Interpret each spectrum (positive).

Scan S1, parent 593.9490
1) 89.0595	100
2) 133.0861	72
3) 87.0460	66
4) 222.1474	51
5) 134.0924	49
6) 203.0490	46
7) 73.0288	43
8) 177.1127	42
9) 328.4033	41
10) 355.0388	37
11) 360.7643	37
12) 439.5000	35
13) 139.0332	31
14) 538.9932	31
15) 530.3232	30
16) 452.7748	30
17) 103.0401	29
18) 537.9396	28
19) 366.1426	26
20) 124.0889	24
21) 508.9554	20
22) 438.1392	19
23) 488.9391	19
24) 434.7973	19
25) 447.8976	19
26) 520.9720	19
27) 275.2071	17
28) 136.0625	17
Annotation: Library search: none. No formula scored well. Small ions: 133.0861 C6H13O3+, 89.0595 C4H9O2+, 73.0288 C3H5O2+. Often a marker: 133.0861 (polyethylene glycol unit), 89.0595 (polyethylene glycol unit); isomers are possible. Elutes at 4.3 min.

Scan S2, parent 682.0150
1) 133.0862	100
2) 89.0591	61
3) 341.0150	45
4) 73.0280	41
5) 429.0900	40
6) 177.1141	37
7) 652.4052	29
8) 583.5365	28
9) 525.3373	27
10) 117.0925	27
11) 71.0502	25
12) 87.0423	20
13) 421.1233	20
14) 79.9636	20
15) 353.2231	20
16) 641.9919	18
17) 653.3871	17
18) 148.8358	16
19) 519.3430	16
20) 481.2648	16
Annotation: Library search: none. No formula scored well. Small ions: 133.0862 C6H13O3+, 73.0280 C3H5O2+. Often a marker: 133.0862 (polyethylene glycol unit); isomers are possible. Elutes at 4.3 min.

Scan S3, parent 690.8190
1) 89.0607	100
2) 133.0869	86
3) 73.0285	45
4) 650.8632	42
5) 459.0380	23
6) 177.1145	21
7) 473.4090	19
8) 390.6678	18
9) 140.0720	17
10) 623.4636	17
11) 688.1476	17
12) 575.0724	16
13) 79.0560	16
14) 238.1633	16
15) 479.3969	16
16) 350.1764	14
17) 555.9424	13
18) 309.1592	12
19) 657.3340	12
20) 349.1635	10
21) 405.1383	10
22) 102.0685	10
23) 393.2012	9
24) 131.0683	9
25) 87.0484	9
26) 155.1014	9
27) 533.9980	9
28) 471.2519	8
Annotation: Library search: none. No formula scored well. Small ions: 133.0869 C6H13O3+, 73.0285 C3H5O2+. Often a marker: 133.0869 (polyethylene glycol unit); isomers are possible. Elutes at 4.3 min.

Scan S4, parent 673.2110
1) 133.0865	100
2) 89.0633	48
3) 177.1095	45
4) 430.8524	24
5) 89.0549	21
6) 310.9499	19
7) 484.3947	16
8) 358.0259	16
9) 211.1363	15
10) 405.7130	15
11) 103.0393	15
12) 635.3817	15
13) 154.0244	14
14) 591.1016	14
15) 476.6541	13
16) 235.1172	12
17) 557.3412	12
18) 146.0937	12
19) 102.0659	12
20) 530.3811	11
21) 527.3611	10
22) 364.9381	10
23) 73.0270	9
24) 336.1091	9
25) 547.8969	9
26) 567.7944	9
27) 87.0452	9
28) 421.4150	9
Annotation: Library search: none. No formula scored well. Small ions: 133.0865 C6H13O3+, 103.0393 C4H7O3+, 102.0659 C3H8N3O+. Often a marker: 133.0865 (polyethylene glycol unit); isomers are possible. Elutes at 4.3 min.

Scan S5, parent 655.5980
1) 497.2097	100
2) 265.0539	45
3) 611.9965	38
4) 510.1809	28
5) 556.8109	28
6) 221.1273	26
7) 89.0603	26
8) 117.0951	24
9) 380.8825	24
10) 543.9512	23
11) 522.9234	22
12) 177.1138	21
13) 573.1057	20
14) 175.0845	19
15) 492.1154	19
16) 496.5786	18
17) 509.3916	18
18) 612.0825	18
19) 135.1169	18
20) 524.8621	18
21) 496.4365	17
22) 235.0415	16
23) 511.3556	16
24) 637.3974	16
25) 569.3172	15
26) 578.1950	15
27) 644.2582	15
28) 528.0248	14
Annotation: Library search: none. No formula scored well. Small ions: 135.1169 C10H15+, 89.0603 C4H9O2+. Often a marker: 89.0603 (polyethylene glycol unit); isomers are possible. Elutes at 4.3 min.

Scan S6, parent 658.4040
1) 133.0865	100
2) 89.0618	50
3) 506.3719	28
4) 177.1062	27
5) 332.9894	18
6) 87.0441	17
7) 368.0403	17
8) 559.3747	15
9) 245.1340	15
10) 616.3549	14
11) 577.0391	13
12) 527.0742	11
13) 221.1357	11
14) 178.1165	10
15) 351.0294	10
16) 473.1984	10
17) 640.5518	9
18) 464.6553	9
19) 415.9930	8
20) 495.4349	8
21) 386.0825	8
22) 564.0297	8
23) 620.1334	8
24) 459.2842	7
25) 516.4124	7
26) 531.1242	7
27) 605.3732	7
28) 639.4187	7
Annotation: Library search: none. No formula scored well. Mass differences fit C3H6 to 616.3549. Small ions: 133.0865 C6H13O3+, 87.0441 C4H7O2+. Often a marker: 133.0865 (polyethylene glycol unit); isomers are possible. Elutes at 4.4 min.

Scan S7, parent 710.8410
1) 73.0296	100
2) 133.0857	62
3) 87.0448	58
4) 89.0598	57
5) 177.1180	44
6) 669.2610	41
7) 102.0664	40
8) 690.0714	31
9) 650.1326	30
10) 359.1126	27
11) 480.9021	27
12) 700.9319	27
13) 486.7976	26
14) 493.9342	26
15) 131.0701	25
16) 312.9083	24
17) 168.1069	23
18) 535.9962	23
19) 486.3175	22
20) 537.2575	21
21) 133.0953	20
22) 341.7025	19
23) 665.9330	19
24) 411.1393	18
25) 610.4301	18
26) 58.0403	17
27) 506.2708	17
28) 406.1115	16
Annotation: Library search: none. No formula scored well. Small ions: 102.0664 C3H8N3O+, 89.0598 C4H9O2+, 87.0448 C4H7O2+. Often a marker: 89.0598 (polyethylene glycol unit); isomers are possible. Elutes at 4.4 min.

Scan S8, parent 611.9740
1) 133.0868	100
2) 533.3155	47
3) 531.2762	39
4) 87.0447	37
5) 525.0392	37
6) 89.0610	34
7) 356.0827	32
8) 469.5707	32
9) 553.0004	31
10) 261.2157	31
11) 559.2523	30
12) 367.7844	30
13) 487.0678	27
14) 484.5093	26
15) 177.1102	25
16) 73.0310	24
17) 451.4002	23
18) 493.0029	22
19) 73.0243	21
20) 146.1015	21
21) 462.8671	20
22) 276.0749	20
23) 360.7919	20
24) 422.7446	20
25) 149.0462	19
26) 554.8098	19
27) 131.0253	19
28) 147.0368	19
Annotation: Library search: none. No formula scored well. Small ions: 149.0462 C6H5N4O+, 133.0868 C6H13O3+, 87.0447 C4H7O2+. Often a marker: 133.0868 (polyethylene glycol unit); isomers are possible. Elutes at 4.4 min.

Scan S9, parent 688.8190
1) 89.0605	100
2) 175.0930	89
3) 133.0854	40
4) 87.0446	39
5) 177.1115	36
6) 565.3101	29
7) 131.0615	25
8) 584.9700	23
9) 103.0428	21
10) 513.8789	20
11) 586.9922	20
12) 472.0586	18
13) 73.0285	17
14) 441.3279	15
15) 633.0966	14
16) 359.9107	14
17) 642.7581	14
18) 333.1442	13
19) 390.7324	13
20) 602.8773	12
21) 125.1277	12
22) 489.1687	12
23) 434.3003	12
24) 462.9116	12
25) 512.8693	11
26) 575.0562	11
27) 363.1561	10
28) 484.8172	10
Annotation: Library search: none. No formula scored well. Small ions: 89.0605 C4H9O2+, 87.0446 C4H7O2+, 73.0285 C3H5O2+. Often a marker: 89.0605 (polyethylene glycol unit); isomers are possible. Elutes at 4.4 min.

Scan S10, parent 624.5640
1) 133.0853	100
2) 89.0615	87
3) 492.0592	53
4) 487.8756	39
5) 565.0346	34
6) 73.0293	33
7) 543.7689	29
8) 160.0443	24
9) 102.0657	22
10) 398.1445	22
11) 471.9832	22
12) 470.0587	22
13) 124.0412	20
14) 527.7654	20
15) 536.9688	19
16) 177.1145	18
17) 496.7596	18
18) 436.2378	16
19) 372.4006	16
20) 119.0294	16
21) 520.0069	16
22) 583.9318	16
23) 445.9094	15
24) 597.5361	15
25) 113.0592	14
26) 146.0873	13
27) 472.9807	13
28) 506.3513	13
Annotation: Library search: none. No formula scored well. Small ions: 102.0657 C3H8N3O+, 73.0293 C3H5O2+. Elutes at 4.4 min.

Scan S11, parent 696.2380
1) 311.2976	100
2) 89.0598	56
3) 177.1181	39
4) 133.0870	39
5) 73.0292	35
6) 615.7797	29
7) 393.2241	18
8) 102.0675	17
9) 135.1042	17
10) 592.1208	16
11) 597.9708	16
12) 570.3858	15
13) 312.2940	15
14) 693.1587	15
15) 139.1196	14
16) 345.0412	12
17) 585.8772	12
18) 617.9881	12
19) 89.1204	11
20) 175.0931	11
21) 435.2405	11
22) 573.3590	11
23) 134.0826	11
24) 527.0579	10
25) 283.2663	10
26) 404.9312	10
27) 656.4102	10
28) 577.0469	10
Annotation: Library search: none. No formula scored well. Small ions: 133.0870 C6H13O3+, 89.0598 C4H9O2+, 73.0292 C3H5O2+. Often a marker: 133.0870 (polyethylene glycol unit), 89.0598 (polyethylene glycol unit); isomers are possible. Elutes at 4.4 min.

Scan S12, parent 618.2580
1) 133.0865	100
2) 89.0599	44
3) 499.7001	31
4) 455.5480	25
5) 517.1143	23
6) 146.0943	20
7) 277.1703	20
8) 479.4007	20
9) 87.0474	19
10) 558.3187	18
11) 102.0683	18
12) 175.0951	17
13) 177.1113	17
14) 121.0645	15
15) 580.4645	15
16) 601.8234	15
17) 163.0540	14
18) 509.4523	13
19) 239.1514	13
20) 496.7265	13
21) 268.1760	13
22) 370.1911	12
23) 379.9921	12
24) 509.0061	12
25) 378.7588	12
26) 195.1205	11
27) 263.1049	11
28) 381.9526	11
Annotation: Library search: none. No formula scored well. Small ions: 133.0865 C6H13O3+, 89.0599 C4H9O2+. Often a marker: 133.0865 (polyethylene glycol unit), 89.0599 (polyethylene glycol unit); isomers are possible. Elutes at 4.4 min.

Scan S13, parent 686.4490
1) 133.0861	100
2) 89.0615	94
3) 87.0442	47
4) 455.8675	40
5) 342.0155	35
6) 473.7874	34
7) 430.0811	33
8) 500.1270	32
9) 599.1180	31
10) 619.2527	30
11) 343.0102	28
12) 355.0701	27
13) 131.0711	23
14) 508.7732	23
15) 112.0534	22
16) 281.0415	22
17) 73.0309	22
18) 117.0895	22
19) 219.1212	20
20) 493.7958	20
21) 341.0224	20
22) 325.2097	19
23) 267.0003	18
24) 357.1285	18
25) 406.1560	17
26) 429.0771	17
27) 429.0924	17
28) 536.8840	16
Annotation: Tentative composition C36H64NO11+. Some main peaks are unassigned, so the spectrum may be mixed. Elutes at 4.5 min.

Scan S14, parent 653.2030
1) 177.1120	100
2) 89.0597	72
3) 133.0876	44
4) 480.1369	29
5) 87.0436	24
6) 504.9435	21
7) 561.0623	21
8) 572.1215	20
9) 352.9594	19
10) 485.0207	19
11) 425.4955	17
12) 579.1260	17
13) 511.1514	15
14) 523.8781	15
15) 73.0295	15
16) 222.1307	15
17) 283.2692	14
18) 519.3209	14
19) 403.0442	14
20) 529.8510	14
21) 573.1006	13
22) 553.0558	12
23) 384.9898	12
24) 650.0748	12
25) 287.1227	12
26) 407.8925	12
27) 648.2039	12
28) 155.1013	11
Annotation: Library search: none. No formula scored well. Small ions: 89.0597 C4H9O2+, 87.0436 C4H7O2+. Often a marker: 89.0597 (polyethylene glycol unit); isomers are possible. Elutes at 4.5 min.

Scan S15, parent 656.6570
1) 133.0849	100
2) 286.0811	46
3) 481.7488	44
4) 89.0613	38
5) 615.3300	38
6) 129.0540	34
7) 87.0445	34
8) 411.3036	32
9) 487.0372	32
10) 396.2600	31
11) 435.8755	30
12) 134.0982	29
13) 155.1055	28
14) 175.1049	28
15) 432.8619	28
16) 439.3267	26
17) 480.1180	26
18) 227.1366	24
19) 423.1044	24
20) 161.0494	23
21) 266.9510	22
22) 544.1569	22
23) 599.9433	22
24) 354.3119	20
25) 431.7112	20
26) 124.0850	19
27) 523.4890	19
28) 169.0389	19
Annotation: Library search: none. No formula scored well. Small ions: 87.0445 C4H7O2+. Elutes at 4.5 min.

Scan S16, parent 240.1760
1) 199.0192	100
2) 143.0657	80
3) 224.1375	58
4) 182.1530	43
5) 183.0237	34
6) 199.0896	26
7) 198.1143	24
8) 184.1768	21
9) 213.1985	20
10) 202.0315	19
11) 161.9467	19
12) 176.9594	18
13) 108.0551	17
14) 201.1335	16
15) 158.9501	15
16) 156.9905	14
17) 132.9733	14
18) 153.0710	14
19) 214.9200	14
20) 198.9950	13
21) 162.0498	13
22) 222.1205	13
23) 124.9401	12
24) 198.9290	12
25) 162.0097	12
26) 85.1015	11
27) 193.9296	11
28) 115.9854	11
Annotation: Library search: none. No formula scored well. Elutes at 4.6 min.

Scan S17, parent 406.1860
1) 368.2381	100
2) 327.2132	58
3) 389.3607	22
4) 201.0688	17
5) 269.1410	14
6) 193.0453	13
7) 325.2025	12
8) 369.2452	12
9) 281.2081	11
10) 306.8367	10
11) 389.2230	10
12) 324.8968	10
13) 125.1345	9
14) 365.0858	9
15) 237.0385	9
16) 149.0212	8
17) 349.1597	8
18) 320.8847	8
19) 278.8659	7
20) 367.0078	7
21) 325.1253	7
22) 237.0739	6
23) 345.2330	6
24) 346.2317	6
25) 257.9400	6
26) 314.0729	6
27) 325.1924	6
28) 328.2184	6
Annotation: Tentative composition C21H28NO7+. This ion alone may not settle the call. Some main peaks are unassigned, so the spectrum may be mixed. Elutes at 4.7 min.

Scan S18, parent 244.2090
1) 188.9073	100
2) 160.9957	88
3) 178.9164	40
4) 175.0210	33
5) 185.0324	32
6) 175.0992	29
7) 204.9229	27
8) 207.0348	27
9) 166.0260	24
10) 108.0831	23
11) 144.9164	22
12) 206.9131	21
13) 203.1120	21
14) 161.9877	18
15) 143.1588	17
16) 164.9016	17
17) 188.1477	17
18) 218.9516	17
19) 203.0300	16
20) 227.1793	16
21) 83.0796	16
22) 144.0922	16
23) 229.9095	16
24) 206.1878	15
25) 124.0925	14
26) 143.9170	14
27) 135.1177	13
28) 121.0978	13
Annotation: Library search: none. No formula scored well. Elutes at 4.7 min.

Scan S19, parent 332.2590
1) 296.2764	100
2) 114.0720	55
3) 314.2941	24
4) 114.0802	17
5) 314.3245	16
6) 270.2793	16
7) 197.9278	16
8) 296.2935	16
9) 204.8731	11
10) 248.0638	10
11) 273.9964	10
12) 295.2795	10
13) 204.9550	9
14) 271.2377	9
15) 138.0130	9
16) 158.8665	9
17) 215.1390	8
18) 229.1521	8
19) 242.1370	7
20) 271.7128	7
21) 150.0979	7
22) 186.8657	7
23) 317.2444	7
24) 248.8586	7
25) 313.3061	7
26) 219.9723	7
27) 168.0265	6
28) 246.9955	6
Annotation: Tentative composition C21H34NO2+. Elutes at 4.7 min.

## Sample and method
Organism listed for the study: Lecanicillium psalliotae
Mass spectrometer: Xevo TQ MS
Study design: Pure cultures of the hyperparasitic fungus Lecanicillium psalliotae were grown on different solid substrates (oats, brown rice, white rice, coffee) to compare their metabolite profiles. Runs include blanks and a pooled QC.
This injection: strain: H35
Dataset: L psaliote H35 pure compared on three substrates
